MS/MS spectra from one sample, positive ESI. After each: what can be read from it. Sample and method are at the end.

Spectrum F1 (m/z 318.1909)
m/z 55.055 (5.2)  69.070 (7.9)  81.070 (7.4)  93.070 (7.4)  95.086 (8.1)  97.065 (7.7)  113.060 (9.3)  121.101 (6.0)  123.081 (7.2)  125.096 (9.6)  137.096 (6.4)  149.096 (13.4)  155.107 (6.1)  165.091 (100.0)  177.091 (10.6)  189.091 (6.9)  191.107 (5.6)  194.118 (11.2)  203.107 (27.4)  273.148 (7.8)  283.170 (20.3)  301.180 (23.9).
Low-mass fragments fit 155.107 C9H15O2+, 137.096 C9H13O+, 125.096 C8H13O+, 123.081 C8H11O+, 121.101 C9H13+, 113.060 C6H9O2+, 97.065 C6H9O+, 95.086 C7H11+, 93.070 C7H9+, 81.070 C6H9+, 69.070 C5H9+, 55.055 C4H7+. Formula candidates: C15H28NO6+ (score 0.47, explains 73%). Eluted at 4.3 min.

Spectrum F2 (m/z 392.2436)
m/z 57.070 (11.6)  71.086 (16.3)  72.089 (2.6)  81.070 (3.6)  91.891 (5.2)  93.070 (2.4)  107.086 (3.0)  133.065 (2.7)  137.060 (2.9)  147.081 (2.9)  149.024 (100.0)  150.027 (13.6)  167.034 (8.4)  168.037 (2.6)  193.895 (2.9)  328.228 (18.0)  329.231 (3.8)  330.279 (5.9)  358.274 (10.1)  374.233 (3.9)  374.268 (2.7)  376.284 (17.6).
Losses from the precursor: CH2O2 + H2O to 328.228. Formula candidates: C22H34NO5+ (score 0.82, explains 61%). If right, neutral C22H33NO5, [M+H]+. If C22H34NO5+: assigned ions: 328.228 C21H30NO2+, 167.034 C8H7O4+, 149.024 C8H5O3+, 71.086 C5H11+, 57.070 C4H9+. Eluted at 4.2 min.

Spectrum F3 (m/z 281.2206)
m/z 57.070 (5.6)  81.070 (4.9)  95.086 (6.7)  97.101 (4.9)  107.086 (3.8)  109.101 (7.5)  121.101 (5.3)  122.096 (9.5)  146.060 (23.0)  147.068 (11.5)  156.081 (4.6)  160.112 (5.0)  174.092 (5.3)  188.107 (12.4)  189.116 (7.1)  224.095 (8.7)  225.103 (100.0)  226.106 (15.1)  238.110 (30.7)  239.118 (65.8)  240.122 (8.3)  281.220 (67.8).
Low-mass fragments fit 122.096 C8H12N+, 109.101 C8H13+, 95.086 C7H11+, 57.070 C4H9+. Eluted at 4.5 min.

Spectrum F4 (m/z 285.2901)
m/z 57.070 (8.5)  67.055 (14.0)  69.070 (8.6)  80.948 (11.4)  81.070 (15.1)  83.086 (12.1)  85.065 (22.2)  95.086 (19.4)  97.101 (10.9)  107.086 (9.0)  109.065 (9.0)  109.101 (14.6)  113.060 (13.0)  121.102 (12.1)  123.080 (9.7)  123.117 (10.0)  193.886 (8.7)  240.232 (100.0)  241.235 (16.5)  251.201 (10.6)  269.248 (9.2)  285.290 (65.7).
C17H37N2O+; most likely C17H36N2O as [M+H]+. No structure assigned. Estimated probability 0.84. Eluted at 4.4 min.
Peak assignments: 57.070 C4H9+; 67.055 C5H7+; 69.070 C5H9+; 81.070 C6H9+; 83.086 C6H11+; 85.065 C5H9O+; 95.086 C7H11+ (loss of C10H26N2O); 97.101 C7H13+ (loss of C10H24N2O); 107.086 C8H11+ (loss of C9H26N2O); 109.065 C7H9O+ (loss of C10H28N2); 109.101 C8H13+ (loss of C9H24N2O); 121.102 C9H13+ (loss of C8H24N2O); 123.080 C8H11O+ (loss of C9H26N2); 123.117 C9H15+ (loss of C8H22N2O); 240.232 C15H30NO+ (loss of C2H7N); 285.290 precursor
Structure candidates for C17H36N2O [M+H]+, most likely first: N-[3-(Dimethylamino)propyl]dodecanamide, CCCCCCCCCCCC(=O)NCCCN(C)C, p=0.08; N-[2-(dimethylamino)ethyl]tridecanamide, CCCCCCCCCCCCC(=O)NCCN(C)C, p=0.04; none of these, p=0.88

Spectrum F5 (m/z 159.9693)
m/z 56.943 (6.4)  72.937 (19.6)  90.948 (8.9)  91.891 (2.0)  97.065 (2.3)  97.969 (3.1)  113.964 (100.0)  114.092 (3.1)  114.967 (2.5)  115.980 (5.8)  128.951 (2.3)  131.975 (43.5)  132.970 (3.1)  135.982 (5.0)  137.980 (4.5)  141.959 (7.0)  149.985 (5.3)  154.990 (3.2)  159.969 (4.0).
Reads as inorganic or metal-containing ion. Estimated probability 0.80. Eluted at 4.3 min.

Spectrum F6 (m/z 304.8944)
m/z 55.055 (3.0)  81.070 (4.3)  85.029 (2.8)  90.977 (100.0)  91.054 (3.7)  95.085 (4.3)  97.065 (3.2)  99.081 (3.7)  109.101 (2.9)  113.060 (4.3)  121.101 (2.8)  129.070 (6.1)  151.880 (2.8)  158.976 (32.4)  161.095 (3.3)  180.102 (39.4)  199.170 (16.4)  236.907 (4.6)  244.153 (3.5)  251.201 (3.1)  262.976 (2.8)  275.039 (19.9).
Reads as inorganic or metal-containing ion. This scan alone may not settle the call. Estimated probability 0.78. Eluted at 4.1 min.

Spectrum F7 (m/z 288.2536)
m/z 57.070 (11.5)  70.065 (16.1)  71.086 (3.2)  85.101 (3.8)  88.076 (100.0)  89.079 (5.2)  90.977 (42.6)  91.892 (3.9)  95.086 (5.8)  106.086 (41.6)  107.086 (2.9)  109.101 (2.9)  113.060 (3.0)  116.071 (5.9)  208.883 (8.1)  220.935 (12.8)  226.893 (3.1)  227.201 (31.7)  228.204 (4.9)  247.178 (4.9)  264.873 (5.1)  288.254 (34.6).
[M+H]+ of C16H33NO3; a weak lead is Lauryl diethanolamide, CCCCCCCCCCCC(=O)N(CCO)CCO or something close to it. Likely class: Fatty Acyls. Estimated probability 0.55. Eluted at 4.5 min.
Peak assignments: 57.070 C4H9+; 70.065 C4H8N+; 88.076 C4H10NO+; 95.086 C7H11+ (loss of C9H23NO3); 106.086 C4H12NO2+ (loss of C12H22O); 116.071 C5H10NO2+ (loss of C11H24O); 227.201 C14H27O2+ (loss of C2H7NO); 288.254 precursor
Structure candidates for C16H33NO3 [M+H]+, most likely first: Lauryl diethanolamide, CCCCCCCCCCCC(=O)N(CCO)CCO, p=0.55; 2-(2-hydroxyethylamino)ethyl dodecanoate, CCCCCCCCCCCC(=O)OCCNCCO, p=0.06; none of these, p=0.39

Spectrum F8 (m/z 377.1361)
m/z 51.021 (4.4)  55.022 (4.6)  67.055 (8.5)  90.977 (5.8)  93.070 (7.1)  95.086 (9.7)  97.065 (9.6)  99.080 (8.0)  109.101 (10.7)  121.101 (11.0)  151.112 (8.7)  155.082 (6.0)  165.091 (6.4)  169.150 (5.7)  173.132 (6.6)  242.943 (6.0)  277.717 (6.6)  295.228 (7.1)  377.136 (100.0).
Tentative composition C21H22NaO5+. Estimated probability 0.63. Eluted at 4.2 min.
Peak assignments: 67.055 C5H7+; 93.070 C7H9+; 95.086 C7H11+; 97.065 C6H9O+; 99.080 C6H11O+; 109.101 C8H13+; 121.101 C9H13+; 151.112 C10H15O+; 165.091 C10H13O2+; 173.132 C13H17+; 377.136 precursor

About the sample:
Sample origin: Homo sapiens
Mass spectrometer: Q Exactive
Study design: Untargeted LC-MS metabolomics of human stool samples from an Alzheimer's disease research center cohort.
Material: stool
Project: U19 Stanford ADRC Samples
